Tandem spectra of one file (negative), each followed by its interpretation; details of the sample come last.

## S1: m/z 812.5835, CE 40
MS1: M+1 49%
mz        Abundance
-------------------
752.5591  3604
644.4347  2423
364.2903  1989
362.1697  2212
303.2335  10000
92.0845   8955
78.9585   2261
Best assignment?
Ion formula probably C45H83NO9P-. This scan alone may not settle the call. tR 14.8 min.
Annotated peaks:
  78.9585 O3P-
  303.2335 C20H31O2-
  752.5591 C43H79NO7P-

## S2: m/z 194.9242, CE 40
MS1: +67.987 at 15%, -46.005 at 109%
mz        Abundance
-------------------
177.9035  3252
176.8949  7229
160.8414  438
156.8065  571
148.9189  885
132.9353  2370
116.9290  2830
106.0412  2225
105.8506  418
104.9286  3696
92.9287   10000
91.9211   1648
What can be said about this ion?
Likely inorganic or metal-containing ion. tR 14.8 min.

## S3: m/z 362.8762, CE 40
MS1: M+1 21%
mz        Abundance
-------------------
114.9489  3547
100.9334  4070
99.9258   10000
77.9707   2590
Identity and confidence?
Likely inorganic or metal-containing ion. tR 15.0 min.

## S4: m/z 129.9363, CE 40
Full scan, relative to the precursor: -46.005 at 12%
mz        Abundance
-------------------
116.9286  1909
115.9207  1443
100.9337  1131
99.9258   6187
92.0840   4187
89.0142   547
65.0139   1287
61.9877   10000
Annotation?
Likely inorganic or metal-containing ion. tR 14.8 min.

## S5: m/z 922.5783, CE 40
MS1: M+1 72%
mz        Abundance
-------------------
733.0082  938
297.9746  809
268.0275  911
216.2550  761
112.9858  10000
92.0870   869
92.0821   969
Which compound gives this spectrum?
Ion formula probably C48H86NNaO12P-. Another ion of the same compound would help confirm this. tR 14.8 min.
Annotated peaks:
  112.9858 C2H2NaO4-

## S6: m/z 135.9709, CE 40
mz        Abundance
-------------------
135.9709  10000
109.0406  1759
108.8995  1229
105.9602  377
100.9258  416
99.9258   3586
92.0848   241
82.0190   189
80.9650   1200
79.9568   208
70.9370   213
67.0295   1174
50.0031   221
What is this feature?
Ion C2H2NO4S-, likely [M-H]- of C2H3NO4S; structure open. tR 14.8 min.

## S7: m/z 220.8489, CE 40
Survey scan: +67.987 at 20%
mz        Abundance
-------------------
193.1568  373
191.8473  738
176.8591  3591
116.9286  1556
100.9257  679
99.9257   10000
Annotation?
Likely inorganic or metal-containing ion. tR 15.0 min.

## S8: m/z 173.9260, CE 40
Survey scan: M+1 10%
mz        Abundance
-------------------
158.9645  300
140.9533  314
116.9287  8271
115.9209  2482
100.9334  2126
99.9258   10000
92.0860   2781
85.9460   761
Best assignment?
Likely inorganic or metal-containing ion. tR 15.0 min.

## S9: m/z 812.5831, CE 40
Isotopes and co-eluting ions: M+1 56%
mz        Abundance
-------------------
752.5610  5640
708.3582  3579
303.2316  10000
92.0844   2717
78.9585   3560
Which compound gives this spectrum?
Ion formula C45H83NO9P-; adduct and structure open. tR 15.0 min.

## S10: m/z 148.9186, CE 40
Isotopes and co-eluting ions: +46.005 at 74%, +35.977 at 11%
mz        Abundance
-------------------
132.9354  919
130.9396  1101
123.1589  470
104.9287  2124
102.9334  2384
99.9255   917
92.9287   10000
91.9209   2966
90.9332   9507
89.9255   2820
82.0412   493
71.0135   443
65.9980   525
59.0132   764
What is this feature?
Likely inorganic or metal-containing ion. tR 14.9 min.

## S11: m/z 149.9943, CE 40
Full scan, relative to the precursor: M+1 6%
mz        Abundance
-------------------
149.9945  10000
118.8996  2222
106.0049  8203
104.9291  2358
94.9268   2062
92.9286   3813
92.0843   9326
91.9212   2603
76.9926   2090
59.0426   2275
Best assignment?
Likely inorganic or metal-containing ion. This scan alone may not settle the call. tR 15.0 min.

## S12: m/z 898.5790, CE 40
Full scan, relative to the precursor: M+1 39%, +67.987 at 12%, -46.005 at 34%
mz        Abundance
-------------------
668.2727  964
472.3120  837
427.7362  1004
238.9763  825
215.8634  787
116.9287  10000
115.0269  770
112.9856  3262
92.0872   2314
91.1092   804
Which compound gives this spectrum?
Ion formula probably C48H85NO12P-. Another ion of the same compound would help confirm this. Much of the strong signal is not assigned to this ion. tR 14.9 min.

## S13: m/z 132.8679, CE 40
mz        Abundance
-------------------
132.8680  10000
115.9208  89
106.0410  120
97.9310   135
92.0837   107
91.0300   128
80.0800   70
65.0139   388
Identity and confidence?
Not annotated. tR 14.8 min.

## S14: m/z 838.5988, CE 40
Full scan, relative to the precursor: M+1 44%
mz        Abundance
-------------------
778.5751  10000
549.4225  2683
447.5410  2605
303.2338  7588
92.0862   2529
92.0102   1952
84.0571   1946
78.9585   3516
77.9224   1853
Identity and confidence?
Likely the lipid PC O-38:5 (C46H84NO7P, [M+HCOO]-). tR 14.8 min.
Annotated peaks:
  78.9585 O3P-
  303.2338 C20H31O2-
  778.5751 C45H81NO7P-

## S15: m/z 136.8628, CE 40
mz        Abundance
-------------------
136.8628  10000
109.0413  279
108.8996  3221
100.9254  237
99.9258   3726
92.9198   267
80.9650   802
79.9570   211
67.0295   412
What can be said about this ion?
Likely inorganic or metal-containing ion. The spectrum may be mixed. tR 14.9 min.

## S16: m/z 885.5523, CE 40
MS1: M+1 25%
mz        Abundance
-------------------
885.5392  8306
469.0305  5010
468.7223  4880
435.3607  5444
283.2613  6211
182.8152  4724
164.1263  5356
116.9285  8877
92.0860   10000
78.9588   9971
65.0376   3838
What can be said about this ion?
Ion formula probably C47H82O13P-. This scan alone may not settle the call. Much of the strong signal is not assigned to this ion. tR 14.9 min.

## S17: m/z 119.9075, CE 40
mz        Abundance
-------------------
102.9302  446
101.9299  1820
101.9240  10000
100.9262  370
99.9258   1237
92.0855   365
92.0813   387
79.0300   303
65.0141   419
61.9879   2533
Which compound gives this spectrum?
Likely inorganic or metal-containing ion. The spectrum may be mixed. tR 15.1 min.

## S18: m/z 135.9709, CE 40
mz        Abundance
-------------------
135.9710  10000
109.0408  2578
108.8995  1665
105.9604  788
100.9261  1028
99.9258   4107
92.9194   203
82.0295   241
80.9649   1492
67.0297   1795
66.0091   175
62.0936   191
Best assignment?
Ion C2H2NO4S-, likely [M-H]- of C2H3NO4S; structure open. The spectrum may be mixed. tR 15.0 min.

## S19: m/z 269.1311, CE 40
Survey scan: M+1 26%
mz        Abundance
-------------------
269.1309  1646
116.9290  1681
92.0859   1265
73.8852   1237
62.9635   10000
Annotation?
Ion C14H22O3P-, likely [M-H]- of C14H23O3P; structure open. This scan alone may not settle the call. tR 15.0 min.

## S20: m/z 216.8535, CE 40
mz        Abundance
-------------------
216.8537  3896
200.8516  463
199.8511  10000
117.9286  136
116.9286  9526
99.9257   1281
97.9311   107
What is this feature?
Likely inorganic or metal-containing ion. tR 14.9 min.

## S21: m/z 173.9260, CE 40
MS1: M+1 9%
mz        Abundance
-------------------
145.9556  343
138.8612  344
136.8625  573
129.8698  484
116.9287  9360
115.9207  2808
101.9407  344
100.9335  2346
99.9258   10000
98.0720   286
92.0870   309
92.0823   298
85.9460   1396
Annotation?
Likely inorganic or metal-containing ion. tR 14.8 min.

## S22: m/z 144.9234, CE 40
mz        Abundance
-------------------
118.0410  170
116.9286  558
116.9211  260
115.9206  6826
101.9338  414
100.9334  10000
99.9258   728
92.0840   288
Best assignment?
Likely inorganic or metal-containing ion. tR 15.0 min.

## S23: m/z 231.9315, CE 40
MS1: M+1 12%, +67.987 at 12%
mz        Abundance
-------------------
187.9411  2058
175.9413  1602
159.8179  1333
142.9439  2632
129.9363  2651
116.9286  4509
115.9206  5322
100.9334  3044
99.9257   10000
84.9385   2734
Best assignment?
Likely inorganic or metal-containing ion. tR 14.9 min.

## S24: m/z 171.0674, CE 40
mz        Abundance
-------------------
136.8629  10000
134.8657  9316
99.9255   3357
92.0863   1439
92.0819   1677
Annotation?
Likely inorganic or metal-containing ion. tR 15.0 min.

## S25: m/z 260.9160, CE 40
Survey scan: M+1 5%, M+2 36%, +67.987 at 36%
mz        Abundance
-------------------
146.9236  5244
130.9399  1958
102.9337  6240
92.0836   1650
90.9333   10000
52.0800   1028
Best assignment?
Likely inorganic or metal-containing ion. tR 14.9 min.

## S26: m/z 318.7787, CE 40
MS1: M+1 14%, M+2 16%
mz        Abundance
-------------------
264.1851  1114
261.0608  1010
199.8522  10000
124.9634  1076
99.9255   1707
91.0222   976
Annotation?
Likely inorganic or metal-containing ion. tR 14.8 min.

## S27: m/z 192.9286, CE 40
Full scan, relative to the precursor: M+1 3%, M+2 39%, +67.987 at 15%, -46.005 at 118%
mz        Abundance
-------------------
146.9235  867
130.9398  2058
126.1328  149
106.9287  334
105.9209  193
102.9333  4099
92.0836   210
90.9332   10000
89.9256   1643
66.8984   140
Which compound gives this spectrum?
Likely inorganic or metal-containing ion. tR 14.9 min.

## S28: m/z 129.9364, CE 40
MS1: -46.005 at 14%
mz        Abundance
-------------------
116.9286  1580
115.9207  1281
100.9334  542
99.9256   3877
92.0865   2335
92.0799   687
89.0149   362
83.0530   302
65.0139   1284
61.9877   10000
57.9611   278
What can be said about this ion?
Likely inorganic or metal-containing ion. tR 15.0 min.

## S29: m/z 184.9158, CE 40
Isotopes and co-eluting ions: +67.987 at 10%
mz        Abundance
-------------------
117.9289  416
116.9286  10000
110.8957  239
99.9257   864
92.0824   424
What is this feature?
Likely inorganic or metal-containing ion. tR 15.1 min.

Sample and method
Organism: Canis lupus familiaris
Instrument: Thermo Q Exactive Orbitrap
Material: serum
Run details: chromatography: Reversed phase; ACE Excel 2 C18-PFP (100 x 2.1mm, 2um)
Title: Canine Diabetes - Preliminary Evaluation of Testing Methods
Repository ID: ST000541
